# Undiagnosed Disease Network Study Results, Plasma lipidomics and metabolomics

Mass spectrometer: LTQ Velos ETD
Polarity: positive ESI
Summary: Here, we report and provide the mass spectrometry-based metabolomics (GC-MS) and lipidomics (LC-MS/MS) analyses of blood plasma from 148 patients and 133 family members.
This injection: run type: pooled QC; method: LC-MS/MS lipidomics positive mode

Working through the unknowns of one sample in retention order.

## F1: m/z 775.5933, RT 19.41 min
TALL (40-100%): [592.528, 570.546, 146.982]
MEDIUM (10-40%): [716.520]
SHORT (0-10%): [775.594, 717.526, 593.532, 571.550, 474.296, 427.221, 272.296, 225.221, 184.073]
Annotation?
Best ion formula, uncertain: C42H84N2O8P+. A better scan would help confirm this. (p = 0.79).
Peak formulas, by exact mass: 474.296 C24H45NO6P+; 592.528 C37H70NO4+; 716.520 C39H75NO8P+ loss of C3H9N; 775.594 precursor

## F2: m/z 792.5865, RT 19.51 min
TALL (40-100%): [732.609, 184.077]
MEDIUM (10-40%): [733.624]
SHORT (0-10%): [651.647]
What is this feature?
Best ion formula, uncertain: C46H83NO7P+. A better scan would help confirm this.

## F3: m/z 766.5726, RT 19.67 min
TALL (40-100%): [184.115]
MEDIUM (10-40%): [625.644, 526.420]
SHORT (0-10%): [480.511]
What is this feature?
Best ion formula, uncertain: C44H81NO7P+. A better scan would help confirm this. Much of the strong signal is not assigned to this ion.

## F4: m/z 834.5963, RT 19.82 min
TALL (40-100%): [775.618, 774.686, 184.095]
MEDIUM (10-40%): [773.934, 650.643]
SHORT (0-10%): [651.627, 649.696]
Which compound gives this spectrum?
The ion is C48H85NO8P+. A better scan would help confirm this. Much of the strong signal is not assigned to this ion.

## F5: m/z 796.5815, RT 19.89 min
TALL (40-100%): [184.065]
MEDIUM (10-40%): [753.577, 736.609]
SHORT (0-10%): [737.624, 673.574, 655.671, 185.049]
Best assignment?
Best ion formula, uncertain: C45H83NO8P+. A better scan would help confirm this.

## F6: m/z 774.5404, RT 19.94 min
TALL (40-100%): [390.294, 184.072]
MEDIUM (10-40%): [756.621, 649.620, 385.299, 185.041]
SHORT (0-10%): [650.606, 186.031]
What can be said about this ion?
Best ion formula, uncertain: C45H77NO7P+.

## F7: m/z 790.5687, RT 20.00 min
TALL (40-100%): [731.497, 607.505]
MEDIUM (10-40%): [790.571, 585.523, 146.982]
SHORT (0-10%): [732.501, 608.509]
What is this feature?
Likely formula C44H82NO7P ([M+Na]+, ion C44H82NNaO7P+). (p = 0.77).
Peak formulas, by exact mass: 146.982 C2H5NaO4P+; 585.523 C39H69O3+; 731.497 C41H73NaO7P+ loss of C3H9N; 790.571 precursor

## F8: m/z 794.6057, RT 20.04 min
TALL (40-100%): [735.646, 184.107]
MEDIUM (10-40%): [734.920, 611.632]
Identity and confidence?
The ion is C46H85NO7P+. A better scan would help confirm this. Much of the strong signal is not assigned to this ion.
